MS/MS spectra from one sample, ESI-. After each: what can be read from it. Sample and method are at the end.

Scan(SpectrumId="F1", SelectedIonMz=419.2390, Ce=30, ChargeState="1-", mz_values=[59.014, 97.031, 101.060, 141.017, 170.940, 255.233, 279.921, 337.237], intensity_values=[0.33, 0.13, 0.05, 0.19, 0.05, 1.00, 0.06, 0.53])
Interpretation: Small ions: 97.031 C5H5O2-, 59.014 C2H3O2-. It comes off at 21.3 min.

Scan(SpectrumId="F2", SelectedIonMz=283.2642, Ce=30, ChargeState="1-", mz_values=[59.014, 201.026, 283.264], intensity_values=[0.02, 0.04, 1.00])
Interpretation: Composition C18H35O2-; not identified further. It comes off at 20.8 min.

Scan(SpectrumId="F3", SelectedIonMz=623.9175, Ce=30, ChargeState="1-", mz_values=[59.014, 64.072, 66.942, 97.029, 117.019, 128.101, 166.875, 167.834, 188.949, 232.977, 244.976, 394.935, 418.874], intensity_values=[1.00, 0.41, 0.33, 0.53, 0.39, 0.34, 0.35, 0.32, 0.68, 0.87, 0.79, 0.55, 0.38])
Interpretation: Likely inorganic or metal-containing ion. It comes off at 20.7 min.

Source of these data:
Organism or sample type: Mus musculus
MS platform: Thermo Q Exactive Plus Orbitrap
Sample metadata: time: 48 hours after transfection; material: Neuro2A cells; method: negative ionization, reversed phase lipidomics; strain: N2A Piezo1 knockout cell line; chromatography: Reversed phase; Agilent InfinityLab Poroshell 120 EC-C18 (100 x 3mm,2.7um)
Data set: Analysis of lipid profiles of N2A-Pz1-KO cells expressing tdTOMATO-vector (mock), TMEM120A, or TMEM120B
